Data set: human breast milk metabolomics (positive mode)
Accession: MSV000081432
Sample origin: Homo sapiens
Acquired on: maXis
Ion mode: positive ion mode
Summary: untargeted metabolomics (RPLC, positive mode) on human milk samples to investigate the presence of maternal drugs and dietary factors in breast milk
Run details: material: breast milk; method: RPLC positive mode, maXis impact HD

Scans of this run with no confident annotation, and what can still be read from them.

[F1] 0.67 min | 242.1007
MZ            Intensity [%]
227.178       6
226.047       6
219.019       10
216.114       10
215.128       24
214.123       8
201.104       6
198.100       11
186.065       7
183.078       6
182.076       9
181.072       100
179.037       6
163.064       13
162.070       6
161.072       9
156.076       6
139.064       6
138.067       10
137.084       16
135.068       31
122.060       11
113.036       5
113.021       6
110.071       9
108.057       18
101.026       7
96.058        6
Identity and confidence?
Tentatively pantothenic acid, CC(C)(CO)C(O)C(=O)NCCC(=O)O (C9H17NO5, [M+Na]+). Another ion of the same compound would help confirm this.

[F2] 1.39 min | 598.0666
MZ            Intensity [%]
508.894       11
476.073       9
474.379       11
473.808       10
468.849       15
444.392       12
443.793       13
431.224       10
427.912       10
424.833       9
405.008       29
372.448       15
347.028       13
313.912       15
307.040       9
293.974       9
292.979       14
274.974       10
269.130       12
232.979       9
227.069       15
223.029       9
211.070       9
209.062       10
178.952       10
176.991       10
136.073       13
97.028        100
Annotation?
Main product ions: 269.130 C14H22O3P+, 136.073 C3H10N3O3+, 97.028 C5H5O2+. [M+NH4]+ of C15H22N2O18P2; a weak lead is Uridine 5'-diphosphoglucuronic acid, O=C(O)C1OC(OP(=O)(O)OP(=O)(O)OCC2OC(n3ccc(=O)[nH]c3=O)C(O)C2O)C(O)C(O)C1O or something close to it.
Chance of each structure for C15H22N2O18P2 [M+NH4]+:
Uridine 5'-diphosphoglucuronic acid, O=C(O)C1OC(OP(=O)(O)OP(=O)(O)OCC2OC(n3ccc(=O)[nH]c3=O)C(O)C2O)C(O)C(O)C1O: 0.28
O=CC(O)C(O)C(O)C(OP(=O)(OCC1OC(n2ccc(=O)[nH]c2=O)C(O)C1O)OP(=O)(O)O)C(=O)O: 0.08
O=C(OP(=O)(OCC1OC(n2ccc(=O)[nH]c2=O)C(O)C1O)OP(=O)(O)O)C1OC(O)C(O)C(O)C1O: 0.07
O=C(O)C1OC(O)C(OP(=O)(O)OP(=O)(O)OCC2OC(n3ccc(=O)[nH]c3=O)C(O)C2O)C(O)C1O: 0.05
O=C(O)C1OC(OC2C(COP(=O)(O)OP(=O)(O)O)OC(n3ccc(=O)[nH]c3=O)C2O)C(O)C(O)C1O: 0.05
not listed: 0.47

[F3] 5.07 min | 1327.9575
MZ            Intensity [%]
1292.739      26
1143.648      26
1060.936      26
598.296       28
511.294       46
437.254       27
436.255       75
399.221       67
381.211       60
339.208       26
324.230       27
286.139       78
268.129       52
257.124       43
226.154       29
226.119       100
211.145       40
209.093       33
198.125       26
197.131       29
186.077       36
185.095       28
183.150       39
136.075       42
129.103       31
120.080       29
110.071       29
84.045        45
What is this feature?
Low-mass fragments fit 84.045 C4H6NO+. Possible markers: 84.045 (glutamate or glutamine fragment).

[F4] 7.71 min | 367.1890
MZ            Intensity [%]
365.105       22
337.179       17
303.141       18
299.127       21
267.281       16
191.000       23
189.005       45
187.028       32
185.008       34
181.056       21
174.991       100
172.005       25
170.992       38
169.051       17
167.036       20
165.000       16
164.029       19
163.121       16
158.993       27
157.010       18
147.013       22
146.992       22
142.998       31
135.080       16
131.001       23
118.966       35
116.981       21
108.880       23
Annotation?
Losses from the precursor: CH2O to 337.179, C5H8 to 299.127. Low-mass fragments fit 142.998 C5H3O5+.

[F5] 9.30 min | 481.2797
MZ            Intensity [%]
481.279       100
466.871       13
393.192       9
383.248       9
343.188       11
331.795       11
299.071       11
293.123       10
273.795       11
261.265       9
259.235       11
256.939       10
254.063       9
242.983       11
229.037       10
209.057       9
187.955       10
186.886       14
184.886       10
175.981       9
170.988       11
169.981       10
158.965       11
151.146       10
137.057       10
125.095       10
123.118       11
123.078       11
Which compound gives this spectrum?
Tentative composition C30H38N2NaO2+. Another ion of the same compound would help confirm this.

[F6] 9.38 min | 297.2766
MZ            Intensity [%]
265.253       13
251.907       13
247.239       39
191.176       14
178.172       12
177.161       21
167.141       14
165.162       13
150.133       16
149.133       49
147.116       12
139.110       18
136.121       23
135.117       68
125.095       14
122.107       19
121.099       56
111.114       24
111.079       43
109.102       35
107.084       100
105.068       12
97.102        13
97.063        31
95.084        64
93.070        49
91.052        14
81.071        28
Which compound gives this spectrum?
Likely formula C19H36O2 ([M+H]+, ion C19H37O2+). This scan alone may not settle the call.

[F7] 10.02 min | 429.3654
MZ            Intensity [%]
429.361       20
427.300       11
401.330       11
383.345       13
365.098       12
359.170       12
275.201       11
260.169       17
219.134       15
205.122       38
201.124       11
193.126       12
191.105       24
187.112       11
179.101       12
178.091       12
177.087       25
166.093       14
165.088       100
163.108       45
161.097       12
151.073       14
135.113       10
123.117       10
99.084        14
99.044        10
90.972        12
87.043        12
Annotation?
Low-mass fragments fit 87.043 C4H7O2+.

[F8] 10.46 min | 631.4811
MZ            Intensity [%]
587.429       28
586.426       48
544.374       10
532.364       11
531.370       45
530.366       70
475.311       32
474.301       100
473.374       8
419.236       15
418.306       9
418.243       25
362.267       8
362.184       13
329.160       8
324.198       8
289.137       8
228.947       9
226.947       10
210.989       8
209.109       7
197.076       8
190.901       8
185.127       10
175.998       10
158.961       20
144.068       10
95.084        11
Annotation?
Losses from the precursor: C2H7N to 586.426. Ranked ion formulas (unconfirmed): C34H68N2O6P+ (79% of fragment height).
